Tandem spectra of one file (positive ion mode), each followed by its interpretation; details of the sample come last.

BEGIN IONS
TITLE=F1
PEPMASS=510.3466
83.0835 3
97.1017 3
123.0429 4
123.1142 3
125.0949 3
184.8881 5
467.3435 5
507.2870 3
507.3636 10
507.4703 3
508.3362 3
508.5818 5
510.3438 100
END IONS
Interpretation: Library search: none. No formula scored well. By mass alone: 97.1017 C7H13+, 83.0835 C6H11+. Observed at 9.7 min.

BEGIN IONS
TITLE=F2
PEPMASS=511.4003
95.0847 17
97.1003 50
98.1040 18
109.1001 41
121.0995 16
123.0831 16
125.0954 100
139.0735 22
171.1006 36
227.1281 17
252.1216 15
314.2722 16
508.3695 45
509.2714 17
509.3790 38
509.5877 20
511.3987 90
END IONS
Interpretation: Best ion formula, uncertain: C30H55O6+. Another ion of the same compound would help confirm this. Confidence 0.52. Observed at 9.7 min.
Peak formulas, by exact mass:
  95.0847 C7H11+
  97.1003 C7H13+
  109.1001 C8H13+
  121.0995 C9H13+
  125.0954 C8H13O+
  139.0735 C8H11O2+
  171.1006 C9H15O3+
  227.1281 C12H19O4+
  511.3987 C30H55O6+ precursor

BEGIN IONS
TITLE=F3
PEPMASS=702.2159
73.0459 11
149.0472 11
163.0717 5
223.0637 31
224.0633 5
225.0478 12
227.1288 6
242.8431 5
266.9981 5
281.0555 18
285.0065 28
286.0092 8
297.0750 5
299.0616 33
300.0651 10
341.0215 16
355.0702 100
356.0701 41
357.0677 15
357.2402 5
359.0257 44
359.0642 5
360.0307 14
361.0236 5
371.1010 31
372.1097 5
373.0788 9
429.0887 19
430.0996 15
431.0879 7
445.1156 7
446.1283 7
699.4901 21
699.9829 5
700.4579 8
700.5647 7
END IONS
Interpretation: Likely siloxane background ion. Confidence 0.95. Observed at 10.1 min.

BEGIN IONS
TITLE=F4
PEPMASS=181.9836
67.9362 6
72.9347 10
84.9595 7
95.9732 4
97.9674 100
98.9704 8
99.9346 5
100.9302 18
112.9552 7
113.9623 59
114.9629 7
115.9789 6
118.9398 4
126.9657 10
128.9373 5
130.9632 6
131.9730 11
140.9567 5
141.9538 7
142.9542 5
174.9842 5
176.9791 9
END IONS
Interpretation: Likely inorganic or metal-containing ion. Confidence 0.80. Observed at 13.6 min.

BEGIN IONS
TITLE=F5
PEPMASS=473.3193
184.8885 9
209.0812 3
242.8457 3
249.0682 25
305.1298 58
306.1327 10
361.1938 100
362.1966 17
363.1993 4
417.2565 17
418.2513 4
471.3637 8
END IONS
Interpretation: Ion C29H46O3P+, likely [M+H]+ of C29H45O3P; structure open. Observed at 9.8 min.

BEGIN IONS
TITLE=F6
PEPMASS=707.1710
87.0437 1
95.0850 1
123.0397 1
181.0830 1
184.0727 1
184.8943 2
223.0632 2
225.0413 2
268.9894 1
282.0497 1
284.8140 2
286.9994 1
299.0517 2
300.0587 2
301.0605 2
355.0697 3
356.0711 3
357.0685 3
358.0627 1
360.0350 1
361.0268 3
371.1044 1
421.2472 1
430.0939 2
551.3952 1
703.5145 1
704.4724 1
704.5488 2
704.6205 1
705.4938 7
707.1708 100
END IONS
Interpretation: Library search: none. No formula scored well. By mass alone: 95.0850 C7H11+, 87.0437 C4H7O2+. Observed at 10.1 min.

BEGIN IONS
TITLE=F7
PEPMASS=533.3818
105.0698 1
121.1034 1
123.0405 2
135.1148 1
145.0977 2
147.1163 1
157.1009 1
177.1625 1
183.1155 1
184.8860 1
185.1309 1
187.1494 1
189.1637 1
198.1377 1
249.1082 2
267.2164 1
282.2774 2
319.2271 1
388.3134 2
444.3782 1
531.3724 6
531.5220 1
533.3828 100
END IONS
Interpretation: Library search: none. No formula scored well. By mass alone: 147.1163 C11H15+, 105.0698 C8H9+. Observed at 10.0 min.

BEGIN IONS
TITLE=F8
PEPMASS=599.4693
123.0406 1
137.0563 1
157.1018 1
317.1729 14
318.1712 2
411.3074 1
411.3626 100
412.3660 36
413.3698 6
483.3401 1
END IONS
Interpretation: Ion C38H63O5+, likely [M+H]+ of C38H62O5; structure open. Confidence 0.74. Observed at 10.7 min.
Peak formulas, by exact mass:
  317.1729 C19H25O4+
  411.3626 C29H47O+
Chance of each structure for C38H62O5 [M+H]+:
  CCC(CCC(C)C1CCC2C3C(=O)C=C4CC(OC(=O)CCCCCCCC(=O)O)CCC4(C)C3CCC12C)C(C)C (in silico) (15%)
  something else (85%)

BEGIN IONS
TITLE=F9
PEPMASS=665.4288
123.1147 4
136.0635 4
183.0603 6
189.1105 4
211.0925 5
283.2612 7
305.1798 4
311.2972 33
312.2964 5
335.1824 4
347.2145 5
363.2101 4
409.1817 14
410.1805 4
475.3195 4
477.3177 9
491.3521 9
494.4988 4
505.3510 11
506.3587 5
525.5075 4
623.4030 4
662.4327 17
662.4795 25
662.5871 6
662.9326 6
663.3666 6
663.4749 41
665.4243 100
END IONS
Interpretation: Best ion formula, uncertain: C35H62NaO10+. Another ion of the same compound would help confirm this. Observed at 9.3 min.

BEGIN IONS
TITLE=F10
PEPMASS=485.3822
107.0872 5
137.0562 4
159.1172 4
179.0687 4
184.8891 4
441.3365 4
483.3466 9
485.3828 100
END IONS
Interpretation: Ion formula C28H53O6+; adduct and structure open. This scan alone may not settle the call. Observed at 9.4 min.

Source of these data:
Source: Homo sapiens
Instrument: maXis
Study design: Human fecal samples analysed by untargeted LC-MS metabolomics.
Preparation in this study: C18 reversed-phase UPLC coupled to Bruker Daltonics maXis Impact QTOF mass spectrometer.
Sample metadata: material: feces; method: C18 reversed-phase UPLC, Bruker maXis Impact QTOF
Project: ONR - Human- QTOF
